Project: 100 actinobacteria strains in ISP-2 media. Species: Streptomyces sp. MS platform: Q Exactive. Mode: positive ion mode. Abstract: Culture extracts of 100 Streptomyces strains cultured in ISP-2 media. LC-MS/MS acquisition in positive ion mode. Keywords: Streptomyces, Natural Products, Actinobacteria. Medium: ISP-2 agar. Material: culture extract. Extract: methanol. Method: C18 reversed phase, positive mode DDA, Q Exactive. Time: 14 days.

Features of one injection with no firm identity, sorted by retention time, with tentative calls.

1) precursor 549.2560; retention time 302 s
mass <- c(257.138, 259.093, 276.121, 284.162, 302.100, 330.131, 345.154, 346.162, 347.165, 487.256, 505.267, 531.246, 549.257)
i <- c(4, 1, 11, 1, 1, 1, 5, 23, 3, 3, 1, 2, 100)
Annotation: Best ion formula, uncertain: C29H38N2NaO7+. This ion alone may not settle the call. Estimated probability 0.75.

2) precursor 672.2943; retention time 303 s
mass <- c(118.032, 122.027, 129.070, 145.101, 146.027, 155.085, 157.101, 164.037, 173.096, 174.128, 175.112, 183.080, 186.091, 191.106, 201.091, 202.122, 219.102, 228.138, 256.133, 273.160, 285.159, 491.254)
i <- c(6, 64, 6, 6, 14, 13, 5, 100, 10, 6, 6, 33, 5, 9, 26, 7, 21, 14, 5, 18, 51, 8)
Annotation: Ranked ion formulas (unconfirmed): C34H46N3O9S+ 0.16. Fragments with one fitting formula: 155.085 C12H11+, 145.101 C11H13+, 129.070 C10H9+.

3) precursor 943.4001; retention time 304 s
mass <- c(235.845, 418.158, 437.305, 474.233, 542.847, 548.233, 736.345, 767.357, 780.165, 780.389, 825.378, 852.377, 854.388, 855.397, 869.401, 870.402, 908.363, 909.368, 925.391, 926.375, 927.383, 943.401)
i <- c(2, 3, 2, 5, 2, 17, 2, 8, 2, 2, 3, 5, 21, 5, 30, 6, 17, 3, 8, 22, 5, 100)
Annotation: Precursor loses NH3 to 926.375, H2O to 925.391, H2O + NH3 to 908.363, C2H2O3 to 869.401.

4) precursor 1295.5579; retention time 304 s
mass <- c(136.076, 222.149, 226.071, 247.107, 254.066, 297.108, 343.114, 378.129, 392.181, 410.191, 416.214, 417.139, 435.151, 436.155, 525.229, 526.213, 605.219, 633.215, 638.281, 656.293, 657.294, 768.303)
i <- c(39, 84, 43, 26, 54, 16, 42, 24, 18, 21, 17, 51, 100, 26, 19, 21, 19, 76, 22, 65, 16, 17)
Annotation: Fragments with one fitting formula: 136.076 C8H10NO+.

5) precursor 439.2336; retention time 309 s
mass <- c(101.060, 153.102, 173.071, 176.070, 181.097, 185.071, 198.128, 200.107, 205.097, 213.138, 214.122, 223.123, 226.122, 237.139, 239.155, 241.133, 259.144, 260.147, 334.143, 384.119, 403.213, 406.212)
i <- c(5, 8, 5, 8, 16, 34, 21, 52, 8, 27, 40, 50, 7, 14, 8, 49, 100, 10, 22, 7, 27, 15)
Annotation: Best ion formula, uncertain: C24H31N4O4+. Estimated probability 0.78.

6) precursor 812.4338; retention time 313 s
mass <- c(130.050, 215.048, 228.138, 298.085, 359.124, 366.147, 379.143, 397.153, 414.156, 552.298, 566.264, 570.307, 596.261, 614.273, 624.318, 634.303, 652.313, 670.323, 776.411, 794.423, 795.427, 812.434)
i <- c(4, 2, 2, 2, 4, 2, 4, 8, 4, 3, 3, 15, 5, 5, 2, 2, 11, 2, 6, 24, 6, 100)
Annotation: Precursor loses H2O to 794.423, 2 H2O to 776.411. Fragments with one fitting formula: 130.050 C5H8NO3+.

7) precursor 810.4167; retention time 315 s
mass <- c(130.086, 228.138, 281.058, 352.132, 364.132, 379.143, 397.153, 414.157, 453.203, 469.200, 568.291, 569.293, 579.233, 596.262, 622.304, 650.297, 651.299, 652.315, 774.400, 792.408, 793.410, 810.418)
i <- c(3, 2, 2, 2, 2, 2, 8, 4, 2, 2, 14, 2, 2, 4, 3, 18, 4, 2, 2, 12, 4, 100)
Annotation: Fragments with one fitting formula: 130.086 C6H12NO2+.

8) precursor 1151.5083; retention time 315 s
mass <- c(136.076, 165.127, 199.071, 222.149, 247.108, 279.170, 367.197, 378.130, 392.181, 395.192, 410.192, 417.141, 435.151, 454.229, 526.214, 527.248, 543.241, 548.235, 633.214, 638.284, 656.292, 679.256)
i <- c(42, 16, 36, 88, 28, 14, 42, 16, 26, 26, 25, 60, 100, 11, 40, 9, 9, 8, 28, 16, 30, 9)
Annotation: Fragments with one fitting formula: 165.127 C11H17O+, 136.076 C8H10NO+.

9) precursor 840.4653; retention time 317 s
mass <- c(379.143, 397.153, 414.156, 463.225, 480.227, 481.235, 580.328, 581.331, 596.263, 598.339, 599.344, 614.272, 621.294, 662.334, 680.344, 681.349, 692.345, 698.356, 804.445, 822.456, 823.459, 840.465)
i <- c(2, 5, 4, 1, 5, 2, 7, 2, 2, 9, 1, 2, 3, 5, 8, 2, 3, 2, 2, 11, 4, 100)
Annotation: Precursor loses H2O to 822.456, 2 H2O to 804.445.

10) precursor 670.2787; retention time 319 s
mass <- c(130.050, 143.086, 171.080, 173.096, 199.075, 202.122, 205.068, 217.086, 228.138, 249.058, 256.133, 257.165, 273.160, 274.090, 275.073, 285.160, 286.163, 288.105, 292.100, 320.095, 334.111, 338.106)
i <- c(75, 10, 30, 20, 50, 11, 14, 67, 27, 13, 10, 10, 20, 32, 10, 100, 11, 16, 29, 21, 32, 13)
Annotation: Fragments with one fitting formula: 143.086 C11H11+, 130.050 C5H8NO3+.

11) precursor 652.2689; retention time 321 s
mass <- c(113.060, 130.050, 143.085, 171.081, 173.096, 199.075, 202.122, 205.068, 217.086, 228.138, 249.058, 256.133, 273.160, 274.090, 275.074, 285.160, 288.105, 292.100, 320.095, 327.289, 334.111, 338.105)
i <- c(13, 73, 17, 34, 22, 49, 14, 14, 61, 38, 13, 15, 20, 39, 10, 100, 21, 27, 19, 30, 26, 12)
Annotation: Fragments with one fitting formula: 143.085 C11H11+, 130.050 C5H8NO3+, 113.060 C6H9O2+.

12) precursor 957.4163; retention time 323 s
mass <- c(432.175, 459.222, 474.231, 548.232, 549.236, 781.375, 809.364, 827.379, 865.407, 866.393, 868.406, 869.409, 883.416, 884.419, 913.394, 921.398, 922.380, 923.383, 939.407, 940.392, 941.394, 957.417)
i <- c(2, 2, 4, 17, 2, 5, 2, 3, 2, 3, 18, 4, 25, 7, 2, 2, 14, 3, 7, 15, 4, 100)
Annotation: Ion C42H62N8NaO16+, likely [M+Na]+ of C42H62N8O16; structure open. This ion alone may not settle the call. Estimated probability 0.86.

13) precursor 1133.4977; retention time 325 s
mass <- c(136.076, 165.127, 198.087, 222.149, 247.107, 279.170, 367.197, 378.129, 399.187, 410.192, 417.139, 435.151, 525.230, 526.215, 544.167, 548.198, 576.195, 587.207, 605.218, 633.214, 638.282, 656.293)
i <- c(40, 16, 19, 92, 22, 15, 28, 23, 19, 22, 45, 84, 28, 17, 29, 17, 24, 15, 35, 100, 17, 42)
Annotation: Fragments with one fitting formula: 165.127 C11H17O+, 136.076 C8H10NO+.

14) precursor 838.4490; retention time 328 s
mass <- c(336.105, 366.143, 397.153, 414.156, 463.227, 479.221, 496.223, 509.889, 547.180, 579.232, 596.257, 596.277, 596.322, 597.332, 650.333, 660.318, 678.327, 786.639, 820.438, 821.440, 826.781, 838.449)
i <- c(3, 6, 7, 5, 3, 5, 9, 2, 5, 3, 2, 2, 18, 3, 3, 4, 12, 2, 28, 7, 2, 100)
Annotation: Precursor loses H2O to 820.438.

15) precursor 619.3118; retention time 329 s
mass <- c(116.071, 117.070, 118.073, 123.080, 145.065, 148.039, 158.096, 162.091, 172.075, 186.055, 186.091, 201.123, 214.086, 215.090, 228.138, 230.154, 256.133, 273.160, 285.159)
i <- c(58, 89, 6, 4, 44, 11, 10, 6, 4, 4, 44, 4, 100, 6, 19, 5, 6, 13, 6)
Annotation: Ranked ion formulas (unconfirmed): C34H43N4O7+ 0.17. Fragments with one fitting formula: 158.096 C11H12N+, 117.070 C9H9+, 116.071 C5H10NO2+.

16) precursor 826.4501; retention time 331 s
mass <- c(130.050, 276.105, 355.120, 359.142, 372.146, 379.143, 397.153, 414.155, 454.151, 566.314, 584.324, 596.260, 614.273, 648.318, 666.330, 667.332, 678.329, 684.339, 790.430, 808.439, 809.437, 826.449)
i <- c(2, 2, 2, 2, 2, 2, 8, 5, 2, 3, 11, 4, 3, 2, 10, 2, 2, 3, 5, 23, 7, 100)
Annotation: Precursor loses H2O to 808.439, 2 H2O to 790.430. Fragments with one fitting formula: 130.050 C5H8NO3+.

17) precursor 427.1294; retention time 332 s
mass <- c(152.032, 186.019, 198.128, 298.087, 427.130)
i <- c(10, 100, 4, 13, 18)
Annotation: Best ion formula, uncertain: C20H24N2NaO5S+. This ion alone may not settle the call. Estimated probability 0.79.

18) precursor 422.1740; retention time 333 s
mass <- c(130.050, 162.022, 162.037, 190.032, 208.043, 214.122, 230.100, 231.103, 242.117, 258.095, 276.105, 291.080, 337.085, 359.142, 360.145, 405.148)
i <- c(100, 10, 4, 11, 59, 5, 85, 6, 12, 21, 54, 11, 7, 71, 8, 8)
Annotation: Fragments: 359.142 C19H23N2O3S+, 230.100 C14H16NS+, 130.050 C5H8NO3+. Ion C20H28N3O5S+, likely [M+H]+ of C20H27N3O5S; structure open. Estimated probability 0.81.

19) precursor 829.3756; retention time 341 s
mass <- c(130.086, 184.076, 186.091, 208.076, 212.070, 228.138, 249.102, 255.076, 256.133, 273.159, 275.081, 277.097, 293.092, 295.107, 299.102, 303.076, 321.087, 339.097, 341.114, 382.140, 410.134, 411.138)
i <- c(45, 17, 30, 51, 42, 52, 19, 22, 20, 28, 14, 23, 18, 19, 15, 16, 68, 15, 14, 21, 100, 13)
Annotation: Fragments with one fitting formula: 130.086 C6H12NO2+.

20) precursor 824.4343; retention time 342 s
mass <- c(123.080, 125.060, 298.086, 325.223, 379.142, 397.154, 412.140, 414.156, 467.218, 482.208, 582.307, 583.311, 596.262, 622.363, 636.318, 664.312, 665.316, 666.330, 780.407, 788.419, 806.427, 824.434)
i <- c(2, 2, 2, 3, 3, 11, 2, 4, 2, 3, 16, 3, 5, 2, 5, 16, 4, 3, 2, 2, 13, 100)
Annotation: Fragments with one fitting formula: 125.060 C7H9O2+, 123.080 C8H11O+.

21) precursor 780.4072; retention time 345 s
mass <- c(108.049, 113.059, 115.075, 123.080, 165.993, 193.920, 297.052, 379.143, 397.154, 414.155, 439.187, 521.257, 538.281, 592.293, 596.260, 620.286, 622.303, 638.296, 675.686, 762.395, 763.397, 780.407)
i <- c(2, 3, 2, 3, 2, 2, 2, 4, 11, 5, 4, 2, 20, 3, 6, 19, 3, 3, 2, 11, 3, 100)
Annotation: Fragments with one fitting formula: 123.080 C8H11O+, 115.075 C6H11O2+, 113.059 C6H9O2+.

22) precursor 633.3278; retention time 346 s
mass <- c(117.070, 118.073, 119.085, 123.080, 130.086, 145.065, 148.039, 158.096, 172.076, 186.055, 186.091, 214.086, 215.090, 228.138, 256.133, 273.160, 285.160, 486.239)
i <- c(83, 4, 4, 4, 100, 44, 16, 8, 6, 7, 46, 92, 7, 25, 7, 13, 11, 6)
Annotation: Fragment formulas: 214.086 C13H12NO2+, 130.086 C6H12NO2+, 117.070 C9H9+. Best ion formula, uncertain: C35H45N4O7+. Estimated probability 0.58.
Possible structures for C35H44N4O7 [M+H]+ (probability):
  Neocurromycin A, C=C1C(=O)N(C)C(C(C)OC)C(=O)N1C(=O)C=CC=CC=CC=CCNC(=O)C(C)(C)C(O)C(C)=CC=CC=CCc1cnco1: 0.20
  not listed: 0.80
